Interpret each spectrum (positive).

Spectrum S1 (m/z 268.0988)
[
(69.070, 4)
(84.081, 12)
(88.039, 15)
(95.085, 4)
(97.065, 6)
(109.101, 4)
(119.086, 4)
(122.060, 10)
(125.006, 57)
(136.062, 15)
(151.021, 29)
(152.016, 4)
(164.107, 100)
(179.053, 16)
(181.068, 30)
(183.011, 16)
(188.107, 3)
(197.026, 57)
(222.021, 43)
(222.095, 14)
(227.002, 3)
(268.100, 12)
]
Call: Best ion formula, uncertain: C13H18NO3S+. Confidence 0.70. RT = 3.7 min.
Peak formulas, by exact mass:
  84.081 = C5H10N+
  88.039 = C3H6NO2+
  97.065 = C6H9O+
  109.101 = C8H13+
  119.086 = C9H11+
  122.060 = C7H8NO+
  125.006 = C6H5OS+
  151.021 = C8H7OS+
  152.016 = C7H6NOS+
  164.107 = C10H14NO+
  179.053 = C10H11OS+
  181.068 = C10H13OS+
  183.011 = C8H7O3S+
  197.026 = C9H9O3S+
  222.095 = C12H16NOS+
  268.100 = C13H18NO3S+ precursor

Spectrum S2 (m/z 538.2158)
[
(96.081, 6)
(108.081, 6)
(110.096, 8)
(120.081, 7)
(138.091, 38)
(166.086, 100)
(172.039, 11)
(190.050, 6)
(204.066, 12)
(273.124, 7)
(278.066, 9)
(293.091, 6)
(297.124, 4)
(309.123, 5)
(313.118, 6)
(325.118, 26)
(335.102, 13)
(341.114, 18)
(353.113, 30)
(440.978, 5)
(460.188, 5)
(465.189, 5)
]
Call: Ion C28H32N3O8+, likely [M+H]+ of C28H31N3O8; structure open. Confidence 0.81. RT = 3.7 min.
Peak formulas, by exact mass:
  96.081 = C6H10N+
  108.081 = C7H10N+
  110.096 = C7H12N+
  120.081 = C8H10N+
  138.091 = C8H12NO+
  166.086 = C9H12NO2+
  172.039 = C10H6NO2+
  190.050 = C10H8NO3+
  204.066 = C11H10NO3+
  273.124 = C15H17N2O3+
  278.066 = C13H12NO6+
  293.091 = C17H13N2O3+
  297.124 = C17H17N2O3+
  309.123 = C18H17N2O3+
  313.118 = C17H17N2O4+
  325.118 = C18H17N2O4+
  335.102 = C19H15N2O4+
  341.114 = C18H17N2O5+
  353.113 = C19H17N2O5+

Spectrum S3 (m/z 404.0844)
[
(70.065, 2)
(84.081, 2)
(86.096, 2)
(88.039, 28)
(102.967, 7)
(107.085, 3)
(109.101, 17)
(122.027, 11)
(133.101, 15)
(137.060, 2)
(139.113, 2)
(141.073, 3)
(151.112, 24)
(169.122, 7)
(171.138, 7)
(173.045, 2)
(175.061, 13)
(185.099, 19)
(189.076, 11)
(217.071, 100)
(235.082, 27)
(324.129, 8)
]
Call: By mass alone: 171.138 C10H19O2+, 169.122 C10H17O2+, 151.112 C10H15O+, 133.101 C10H13+, 109.101 C8H13+, 88.039 C3H6NO2+. RT = 3.8 min

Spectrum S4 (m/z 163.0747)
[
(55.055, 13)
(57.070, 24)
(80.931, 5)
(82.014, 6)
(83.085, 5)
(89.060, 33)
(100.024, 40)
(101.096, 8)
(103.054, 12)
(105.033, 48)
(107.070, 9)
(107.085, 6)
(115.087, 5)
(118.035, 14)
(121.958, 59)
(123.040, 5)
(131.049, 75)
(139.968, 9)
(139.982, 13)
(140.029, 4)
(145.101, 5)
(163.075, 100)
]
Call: Best ion formula, uncertain: C10H11O2+. RT = 4.0 min

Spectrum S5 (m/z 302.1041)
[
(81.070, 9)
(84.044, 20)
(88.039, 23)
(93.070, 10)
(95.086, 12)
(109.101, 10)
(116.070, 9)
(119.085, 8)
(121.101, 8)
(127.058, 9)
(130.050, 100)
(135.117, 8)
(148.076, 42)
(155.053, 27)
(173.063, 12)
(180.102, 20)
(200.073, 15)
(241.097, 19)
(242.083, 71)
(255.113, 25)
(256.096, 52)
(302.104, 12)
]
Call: Best ion formula, uncertain: C13H20NO5S+. Likely class: Carboxylic acids and derivatives. Confidence 0.77. RT = 4.1 min.
Peak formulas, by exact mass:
  81.070 = C6H9+
  84.044 = C4H6NO+
  88.039 = C3H6NO2+
  93.070 = C7H9+
  95.086 = C7H11+
  109.101 = C8H13+
  116.070 = C5H10NO2+
  119.085 = C9H11+
  121.101 = C9H13+
  127.058 = C7H11S+
  130.050 = C5H8NO3+
  135.117 = C10H15+
  148.076 = C9H10NO+
  155.053 = C8H11OS+
  173.063 = C8H13O2S+
  180.102 = C10H14NO2+
  200.073 = C9H14NO2S+
  242.083 = C11H16NO3S+
  302.104 = C13H20NO5S+ precursor

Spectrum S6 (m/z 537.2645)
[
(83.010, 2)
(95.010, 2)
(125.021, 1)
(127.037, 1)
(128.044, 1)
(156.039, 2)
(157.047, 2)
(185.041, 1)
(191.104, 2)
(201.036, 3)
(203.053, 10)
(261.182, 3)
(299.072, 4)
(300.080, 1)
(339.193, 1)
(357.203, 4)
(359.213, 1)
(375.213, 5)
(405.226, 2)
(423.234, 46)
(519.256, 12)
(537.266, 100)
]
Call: Best ion formula, uncertain: C26H42NaO10+. Confidence 0.87. RT = 4.1 min.
Peak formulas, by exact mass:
  83.010 = C2H4NaO2+
  95.010 = C3H4NaO2+
  191.104 = C10H16NaO2+
  201.036 = C6H10NaO6+
  203.053 = C6H12NaO6+
  261.182 = C15H26NaO2+
  299.072 = C11H16NaO8+
  357.203 = C20H30NaO4+
  375.213 = C20H32NaO5+
  405.226 = C23H33O6+
  423.234 = C21H36NaO7+
  519.256 = C26H40NaO9+
  537.266 = C26H42NaO10+ precursor

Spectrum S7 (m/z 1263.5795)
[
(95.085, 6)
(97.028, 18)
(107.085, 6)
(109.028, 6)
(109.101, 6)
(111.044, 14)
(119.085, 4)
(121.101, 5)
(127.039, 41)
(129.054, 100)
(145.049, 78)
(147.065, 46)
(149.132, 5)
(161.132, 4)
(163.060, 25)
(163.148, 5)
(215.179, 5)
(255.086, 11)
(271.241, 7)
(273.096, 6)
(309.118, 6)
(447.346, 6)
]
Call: Best ion formula, uncertain: C56H95O31+. Likely class: Prenol lipids. Confidence 0.82. RT = 4.1 min.
Peak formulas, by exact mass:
  95.085 = C7H11+
  97.028 = C5H5O2+
  107.085 = C8H11+
  109.028 = C6H5O2+
  109.101 = C8H13+
  111.044 = C6H7O2+
  119.085 = C9H11+
  121.101 = C9H13+
  127.039 = C6H7O3+
  129.054 = C6H9O3+
  145.049 = C6H9O4+
  147.065 = C6H11O4+
  149.132 = C11H17+
  161.132 = C12H17+
  163.060 = C6H11O5+
  163.148 = C12H19+
  215.179 = C16H23+
  255.086 = C12H15O6+
  271.241 = C20H31+
  273.096 = C12H17O7+
  309.118 = C12H21O9+
  447.346 = C28H47O4+

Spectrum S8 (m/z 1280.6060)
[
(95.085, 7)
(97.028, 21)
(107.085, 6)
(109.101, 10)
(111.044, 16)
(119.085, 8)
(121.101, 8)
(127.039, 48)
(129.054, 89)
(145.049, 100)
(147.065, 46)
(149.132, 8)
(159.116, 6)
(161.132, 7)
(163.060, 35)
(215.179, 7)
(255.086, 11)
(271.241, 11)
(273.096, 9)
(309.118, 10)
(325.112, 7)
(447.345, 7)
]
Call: Ion C56H98NO31+, likely [M+NH4]+ of C56H94O31; structure open. Likely class: Prenol lipids. Confidence 0.74. RT = 4.1 min.
Peak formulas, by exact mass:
  95.085 = C7H11+
  97.028 = C5H5O2+
  107.085 = C8H11+
  109.101 = C8H13+
  111.044 = C6H7O2+
  119.085 = C9H11+
  121.101 = C9H13+
  127.039 = C6H7O3+
  129.054 = C6H9O3+
  145.049 = C6H9O4+
  147.065 = C6H11O4+
  149.132 = C11H17+
  159.116 = C12H15+
  161.132 = C12H17+
  163.060 = C6H11O5+
  215.179 = C16H23+
  255.086 = C12H15O6+
  273.096 = C12H17O7+
  309.118 = C12H21O9+
  325.112 = C12H21O10+
  447.345 = C28H47O4+
Candidates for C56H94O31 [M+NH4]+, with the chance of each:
  0.05 C=CC(C)(CCC=C(C)CCC=C(C)CCC=C(C)COC1OC(COC2OC(C)C(O)C(O)C2O)C(O)C(O)C1OC1OC(CO)C(O)C(O)C1O)OC1OC(CO)C(OC2OC(CO)C(O)C(O)C2O)C(O)C1OC1OC(CO)C(O)C(O)C1O
  0.05 C=CC(C)(CCC=C(CO)CCC=C(C)CCC=C(C)COC1OC(COC2OC(C)C(O)C(O)C2O)C(OC2OC(C)C(OC3OC(CO)C(O)C(O)C3O)C(O)C2O)C(O)C1O)OC1OC(CO)C(OC2OC(CO)C(O)C(O)C2O)C(O)C1O
  0.90 none of these

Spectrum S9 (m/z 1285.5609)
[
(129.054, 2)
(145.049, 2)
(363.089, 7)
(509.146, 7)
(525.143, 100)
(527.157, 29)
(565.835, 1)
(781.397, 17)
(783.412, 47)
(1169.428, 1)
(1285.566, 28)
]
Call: Best ion formula, uncertain: C56H94NaO31+. Much of the strong signal is not assigned to this ion. RT = 4.1 min

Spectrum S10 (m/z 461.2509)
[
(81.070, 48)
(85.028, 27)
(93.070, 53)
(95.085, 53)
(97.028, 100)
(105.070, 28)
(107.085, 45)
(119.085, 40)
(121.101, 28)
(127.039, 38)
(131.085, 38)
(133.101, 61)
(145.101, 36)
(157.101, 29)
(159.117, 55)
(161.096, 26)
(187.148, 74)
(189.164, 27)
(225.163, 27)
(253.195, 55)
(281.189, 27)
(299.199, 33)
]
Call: Best ion formula, uncertain: C26H37O7+. Confidence 0.53. RT = 4.1 min.
Peak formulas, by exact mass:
  81.070 = C6H9+
  85.028 = C4H5O2+
  93.070 = C7H9+
  95.085 = C7H11+
  97.028 = C5H5O2+
  105.070 = C8H9+
  107.085 = C8H11+
  119.085 = C9H11+
  121.101 = C9H13+
  127.039 = C6H7O3+
  131.085 = C10H11+
  133.101 = C10H13+
  145.101 = C11H13+
  157.101 = C12H13+
  159.117 = C12H15+
  161.096 = C11H13O+
  187.148 = C14H19+
  189.164 = C14H21+
  253.195 = C19H25+
  281.189 = C20H25O+
  299.199 = C20H27O2+

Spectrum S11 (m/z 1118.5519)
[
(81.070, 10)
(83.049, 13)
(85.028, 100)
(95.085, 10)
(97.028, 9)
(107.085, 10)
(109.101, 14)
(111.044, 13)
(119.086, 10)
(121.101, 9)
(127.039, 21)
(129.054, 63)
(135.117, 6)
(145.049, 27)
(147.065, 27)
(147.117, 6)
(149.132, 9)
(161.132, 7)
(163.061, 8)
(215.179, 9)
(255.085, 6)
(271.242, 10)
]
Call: Tentatively C=CC(C)(CCC=C(C)CCC=C(C)CCC=C(C)COC1OC(COC2OC(C)C(O)C(O)C2O)C(O)C(O)C1OC1OC(CO)C(O)C(O)C1O)OC1OC(CO)C(O)C(O)C1OC1OC(CO)C(O)C(O)C1O or a related isomer (C50H84O26, [M+NH4]+). Likely class: Prenol lipids. Confidence 0.52. RT = 4.1 min.
Peak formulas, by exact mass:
  81.070 = C6H9+
  83.049 = C5H7O+
  85.028 = C4H5O2+
  95.085 = C7H11+
  97.028 = C5H5O2+
  107.085 = C8H11+
  109.101 = C8H13+
  111.044 = C6H7O2+
  119.086 = C9H11+
  121.101 = C9H13+
  127.039 = C6H7O3+
  129.054 = C6H9O3+
  135.117 = C10H15+
  145.049 = C6H9O4+
  147.065 = C6H11O4+
  147.117 = C11H15+
  149.132 = C11H17+
  161.132 = C12H17+
  163.061 = C6H11O5+
  215.179 = C16H23+
  255.085 = C12H15O6+
  271.242 = C20H31+

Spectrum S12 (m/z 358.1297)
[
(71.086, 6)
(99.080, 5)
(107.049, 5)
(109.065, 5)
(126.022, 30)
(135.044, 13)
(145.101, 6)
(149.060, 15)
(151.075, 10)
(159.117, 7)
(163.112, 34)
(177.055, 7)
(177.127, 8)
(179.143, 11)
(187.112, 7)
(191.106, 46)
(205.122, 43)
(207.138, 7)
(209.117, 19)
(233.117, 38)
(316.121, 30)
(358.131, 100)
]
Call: Best ion formula, uncertain: C16H24NO6S+. Confidence 0.88. RT = 4.2 min.
Peak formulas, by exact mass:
  71.086 = C5H11+
  99.080 = C6H11O+
  107.049 = C7H7O+
  109.065 = C7H9O+
  126.022 = C2H8NO3S+
  135.044 = C8H7O2+
  145.101 = C11H13+
  149.060 = C9H9O2+
  151.075 = C9H11O2+
  159.117 = C12H15+
  163.112 = C11H15O+
  177.055 = C10H9O3+
  177.127 = C12H17O+
  179.143 = C12H19O+
  187.112 = C13H15O+
  191.106 = C12H15O2+
  205.122 = C13H17O2+
  207.138 = C13H19O2+
  209.117 = C12H17O3+
  233.117 = C14H17O3+
  316.121 = C14H22NO5S+
  358.131 = C16H24NO6S+ precursor

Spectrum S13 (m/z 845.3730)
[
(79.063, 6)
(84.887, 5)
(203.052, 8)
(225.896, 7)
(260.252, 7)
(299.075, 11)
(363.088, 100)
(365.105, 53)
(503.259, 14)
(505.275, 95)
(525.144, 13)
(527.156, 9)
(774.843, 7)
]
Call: Best ion formula, uncertain: C38H62NaO19+. Confidence 0.66. RT = 4.2 min.
Peak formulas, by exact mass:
  203.052 = C6H12NaO6+
  299.075 = C13H15O8+
  363.088 = C12H20NaO11+
  365.105 = C12H22NaO11+
  505.275 = C26H42NaO8+
  527.156 = C18H32NaO16+

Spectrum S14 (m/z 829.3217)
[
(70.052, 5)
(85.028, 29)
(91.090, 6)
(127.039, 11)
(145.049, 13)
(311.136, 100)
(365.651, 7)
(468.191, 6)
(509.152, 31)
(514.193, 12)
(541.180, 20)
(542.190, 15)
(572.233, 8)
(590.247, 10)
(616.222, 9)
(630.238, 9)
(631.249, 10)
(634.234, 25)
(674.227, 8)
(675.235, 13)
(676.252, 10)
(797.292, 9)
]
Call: Ion C41H50N4NaO13+, likely [M+Na]+ of C41H50N4O13; structure open. Likely class: Tetrapyrroles and derivatives. This ion alone may not settle the call. Confidence 0.84. RT = 4.3 min.
Peak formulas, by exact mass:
  85.028 = C4H5O2+
  127.039 = C6H7O3+
  145.049 = C6H9O4+
  542.190 = C28H29N3NaO7+
  675.235 = C39H35N2O9+

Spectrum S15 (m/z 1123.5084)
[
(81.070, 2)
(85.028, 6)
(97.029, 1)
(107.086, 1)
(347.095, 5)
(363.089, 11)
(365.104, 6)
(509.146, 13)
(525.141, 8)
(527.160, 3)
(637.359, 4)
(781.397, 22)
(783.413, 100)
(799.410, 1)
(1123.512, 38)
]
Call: Tentatively Capsianoside III, C=CC(C)(CCC=C(C)CCC=C(C)CCC=C(C)COC1OC(CO)C(O)C(O)C1OC1OC(COC2OC(C)C(O)C(O)C2O)C(O)C(O)C1O)OC1OC(CO)C(O)C(O)C1OC1OC(CO)C(O)C(O)C1O or a related isomer (C50H84O26, [M+Na]+). Likely class: Prenol lipids. Confidence 0.50. RT = 4.3 min.
Peak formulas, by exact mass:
  85.028 = C4H5O2+
  347.095 = C12H20NaO10+
  363.089 = C12H20NaO11+
  365.104 = C12H22NaO11+
  509.146 = C18H30NaO15+
  783.413 = C38H64NaO15+
  1123.512 = C50H84NaO26+ precursor
Candidates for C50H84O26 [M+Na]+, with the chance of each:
  0.28 Capsianoside III, C=CC(C)(CCC=C(C)CCC=C(C)CCC=C(C)COC1OC(CO)C(O)C(O)C1OC1OC(COC2OC(C)C(O)C(O)C2O)C(O)C(O)C1O)OC1OC(CO)C(O)C(O)C1OC1OC(CO)C(O)C(O)C1O
  0.17 C=CC(C)(CCC=C(C)CCC=C(C)CCC=C(C)COC1OC(COC2OC(C)C(O)C(O)C2O)C(O)C(O)C1OC1OC(CO)C(O)C(O)C1O)OC1OC(CO)C(O)C(O)C1OC1OC(CO)C(O)C(O)C1O
  0.15 C=CC(C)(CCC=C(C)CCC=C(C)C(O)CC=C(C)COC1OC(COC2OC(C)C(O)C(O)C2O)C(OC2OC(C)C(O)C(O)C2O)C(O)C1O)OC1OC(CO)C(O)C(O)C1OC1OC(CO)C(O)C(O)C1O
  0.03 C=CC(C)(CCC=C(C)CCC=C(C)CCC=C(C)COC1OC(COC2OC(C)C(O)C(O)C2O)C(O)C(O)C1OC1OC(CO)C(O)C(O)C1O)OC1OC(CO)C(OC2OC(CO)C(O)C(O)C2O)C(O)C1O
  0.37 none of these

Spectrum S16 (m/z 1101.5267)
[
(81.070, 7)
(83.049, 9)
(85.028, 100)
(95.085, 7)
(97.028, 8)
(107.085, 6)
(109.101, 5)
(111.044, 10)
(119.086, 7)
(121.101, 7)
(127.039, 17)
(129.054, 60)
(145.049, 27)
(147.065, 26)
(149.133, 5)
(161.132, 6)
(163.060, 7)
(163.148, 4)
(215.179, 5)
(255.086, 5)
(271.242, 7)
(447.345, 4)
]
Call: Tentatively Capsianoside III, C=CC(C)(CCC=C(C)CCC=C(C)CCC=C(C)COC1OC(CO)C(O)C(O)C1OC1OC(COC2OC(C)C(O)C(O)C2O)C(O)C(O)C1O)OC1OC(CO)C(O)C(O)C1OC1OC(CO)C(O)C(O)C1O or a related isomer (C50H84O26, [M+H]+). Likely class: Prenol lipids. Confidence 0.52. RT = 4.3 min.
Peak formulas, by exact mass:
  81.070 = C6H9+
  83.049 = C5H7O+
  85.028 = C4H5O2+
  95.085 = C7H11+
  97.028 = C5H5O2+
  107.085 = C8H11+
  109.101 = C8H13+
  111.044 = C6H7O2+
  119.086 = C9H11+
  121.101 = C9H13+
  127.039 = C6H7O3+
  129.054 = C6H9O3+
  145.049 = C6H9O4+
  147.065 = C6H11O4+
  149.133 = C11H17+
  161.132 = C12H17+
  163.060 = C6H11O5+
  163.148 = C12H19+
  215.179 = C16H23+
  255.086 = C12H15O6+
  271.242 = C20H31+
  447.345 = C28H47O4+
Candidates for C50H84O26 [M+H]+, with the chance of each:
  0.08 Capsianoside III, C=CC(C)(CCC=C(C)CCC=C(C)CCC=C(C)COC1OC(CO)C(O)C(O)C1OC1OC(COC2OC(C)C(O)C(O)C2O)C(O)C(O)C1O)OC1OC(CO)C(O)C(O)C1OC1OC(CO)C(O)C(O)C1O
  0.07 C=CC(C)(CCC=C(C)CCC=C(C)CCC=C(C)COC1OC(COC2OC(C)C(O)C(O)C2O)C(O)C(O)C1OC1OC(CO)C(O)C(O)C1O)OC1OC(CO)C(O)C(O)C1OC1OC(CO)C(O)C(O)C1O
  0.85 none of these

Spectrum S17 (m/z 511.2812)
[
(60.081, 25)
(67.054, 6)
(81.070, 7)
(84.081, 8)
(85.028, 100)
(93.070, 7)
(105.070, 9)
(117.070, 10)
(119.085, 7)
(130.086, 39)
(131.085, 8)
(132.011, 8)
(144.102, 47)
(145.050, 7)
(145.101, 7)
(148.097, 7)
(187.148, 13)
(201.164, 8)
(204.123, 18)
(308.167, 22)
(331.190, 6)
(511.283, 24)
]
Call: Ranked ion formulas (unconfirmed): C26H43N2O6S+, score 0.71. Assuming C26H43N2O6S+: main product ions: 331.190 C20H27O4+, 308.167 C17H26NO2S+, 204.123 C9H18NO4+, 201.164 C15H21+, 187.148 C14H19+, 148.097 C6H14NO3+, 145.101 C11H13+, 145.050 C6H9O4+, 144.102 C7H14NO2+, 132.011 C4H6NO2S+, 131.085 C10H11+, 130.086 C6H12NO2+, 119.085 C9H11+, 117.070 C9H9+, 105.070 C8H9+, 93.070 C7H9+, 85.028 C4H5O2+, 84.081 C5H10N+, 81.070 C6H9+, 67.054 C5H7+, 60.081 C3H10N+. RT = 4.3 min

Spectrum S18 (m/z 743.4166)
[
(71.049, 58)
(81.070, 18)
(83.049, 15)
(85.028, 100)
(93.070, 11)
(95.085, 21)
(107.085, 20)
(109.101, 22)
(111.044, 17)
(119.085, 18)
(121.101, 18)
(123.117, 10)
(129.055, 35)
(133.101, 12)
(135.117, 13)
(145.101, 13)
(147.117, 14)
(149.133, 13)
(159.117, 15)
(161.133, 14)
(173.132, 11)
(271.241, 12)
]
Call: Ion C38H63O14+, likely [M+H]+ of C38H62O14; structure open. Likely class: Prenol lipids. Confidence 0.81. RT = 4.4 min.
Peak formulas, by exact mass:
  71.049 = C4H7O+
  81.070 = C6H9+
  83.049 = C5H7O+
  85.028 = C4H5O2+
  93.070 = C7H9+
  95.085 = C7H11+
  107.085 = C8H11+
  109.101 = C8H13+
  111.044 = C6H7O2+
  119.085 = C9H11+
  121.101 = C9H13+
  123.117 = C9H15+
  129.055 = C6H9O3+
  133.101 = C10H13+
  135.117 = C10H15+
  145.101 = C11H13+
  147.117 = C11H15+
  149.133 = C11H17+
  159.117 = C12H15+
  161.133 = C12H17+
  173.132 = C13H17+
  271.241 = C20H31+

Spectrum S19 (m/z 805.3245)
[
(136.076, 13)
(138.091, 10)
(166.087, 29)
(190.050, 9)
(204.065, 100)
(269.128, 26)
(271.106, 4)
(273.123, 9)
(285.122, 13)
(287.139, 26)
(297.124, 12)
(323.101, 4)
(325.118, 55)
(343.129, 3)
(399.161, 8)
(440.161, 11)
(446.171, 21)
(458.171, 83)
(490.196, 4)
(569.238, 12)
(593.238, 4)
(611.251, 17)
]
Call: [M+H]+ of C41H48N4O13; probably Ep-PxB-5, C=CC1=C(C)C(=Cc2[nH]c(C3c4[nH]c(Cc5[nH]c(C=O)c(C)c5CCOC5OC(CO)C(O)C(O)C5O)c(C)c4C(=O)C3C(=O)OC)c(CCC(=O)O)c2C)NC1=O or a near isomer. Likely class: Tetrapyrroles and derivatives. Confidence 0.77. RT = 4.6 min.
Peak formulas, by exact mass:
  136.076 = C8H10NO+
  138.091 = C8H12NO+
  166.087 = C9H12NO2+
  190.050 = C10H8NO3+
  204.065 = C11H10NO3+
  269.128 = C16H17N2O2+
  273.123 = C15H17N2O3+
  285.122 = C16H17N2O3+
  287.139 = C16H19N2O3+
  297.124 = C17H17N2O3+
  323.101 = C18H15N2O4+
  325.118 = C18H17N2O4+
  440.161 = C26H22N3O4+
  446.171 = C25H24N3O5+
  458.171 = C26H24N3O5+
  490.196 = C27H28N3O6+
Candidates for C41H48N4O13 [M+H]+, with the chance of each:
  0.77 Ep-PxB-5, C=CC1=C(C)C(=Cc2[nH]c(C3c4[nH]c(Cc5[nH]c(C=O)c(C)c5CCOC5OC(CO)C(O)C(O)C5O)c(C)c4C(=O)C3C(=O)OC)c(CCC(=O)O)c2C)NC1=O
  0.23 none of these

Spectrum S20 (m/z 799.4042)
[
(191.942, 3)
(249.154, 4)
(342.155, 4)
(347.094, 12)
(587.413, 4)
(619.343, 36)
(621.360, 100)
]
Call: Best ion formula, uncertain: C38H64NaO16+. Confidence 0.76. RT = 4.7 min.
Peak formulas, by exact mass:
  347.094 = C12H20NaO10+
  619.343 = C32H52NaO10+
  621.360 = C32H54NaO10+

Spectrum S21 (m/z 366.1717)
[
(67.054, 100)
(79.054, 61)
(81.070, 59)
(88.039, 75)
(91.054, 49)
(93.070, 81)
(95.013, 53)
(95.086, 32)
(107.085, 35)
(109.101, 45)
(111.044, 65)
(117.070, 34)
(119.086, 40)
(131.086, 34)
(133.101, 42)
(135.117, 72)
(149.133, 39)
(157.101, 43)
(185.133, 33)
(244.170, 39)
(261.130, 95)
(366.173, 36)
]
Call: Best ion formula, uncertain: C19H28NO4S+. Confidence 0.70. RT = 5.1 min.
Peak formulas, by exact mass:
  67.054 = C5H7+
  79.054 = C6H7+
  81.070 = C6H9+
  88.039 = C3H6NO2+
  91.054 = C7H7+
  93.070 = C7H9+
  95.013 = C5H3O2+
  95.086 = C7H11+
  107.085 = C8H11+
  109.101 = C8H13+
  111.044 = C6H7O2+
  117.070 = C9H9+
  119.086 = C9H11+
  131.086 = C10H11+
  133.101 = C10H13+
  135.117 = C10H15+
  149.133 = C11H17+
  157.101 = C12H13+
  185.133 = C14H17+
  244.170 = C16H22NO+
  261.130 = C16H21OS+
  366.173 = C19H28NO4S+ precursor

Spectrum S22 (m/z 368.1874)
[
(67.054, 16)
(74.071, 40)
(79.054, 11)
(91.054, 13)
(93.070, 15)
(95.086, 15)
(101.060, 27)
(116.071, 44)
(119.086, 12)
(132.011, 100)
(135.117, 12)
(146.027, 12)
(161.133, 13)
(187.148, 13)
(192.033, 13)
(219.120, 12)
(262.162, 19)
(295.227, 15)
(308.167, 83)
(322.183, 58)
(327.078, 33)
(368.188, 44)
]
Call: Ion C19H30NO4S+, likely [M+H]+ of C19H29NO4S; structure open. Confidence 0.88. RT = 5.1 min.
Peak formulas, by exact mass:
  67.054 = C5H7+
  79.054 = C6H7+
  91.054 = C7H7+
  93.070 = C7H9+
  95.086 = C7H11+
  101.060 = C5H9O2+
  116.071 = C5H10NO2+
  119.086 = C9H11+
  132.011 = C4H6NO2S+
  135.117 = C10H15+
  146.027 = C5H8NO2S+
  161.133 = C12H17+
  187.148 = C14H19+
  192.033 = C6H10NO4S+
  219.120 = C14H19S+
  262.162 = C16H24NS+
  308.167 = C17H26NO2S+
  322.183 = C18H28NO2S+
  368.188 = C19H30NO4S+ precursor

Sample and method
Species: Ursus arctos
Mass spectrometer: Q Exactive
Preparation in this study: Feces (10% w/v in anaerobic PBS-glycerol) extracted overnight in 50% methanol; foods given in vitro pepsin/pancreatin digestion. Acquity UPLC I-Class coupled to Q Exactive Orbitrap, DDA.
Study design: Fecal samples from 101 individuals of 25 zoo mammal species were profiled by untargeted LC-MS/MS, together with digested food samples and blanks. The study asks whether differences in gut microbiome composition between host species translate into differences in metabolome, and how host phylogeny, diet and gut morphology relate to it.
Sample: extract: 50% methanol; material: feces; method: LC-MS/MS, Q Exactive, DDA
Title: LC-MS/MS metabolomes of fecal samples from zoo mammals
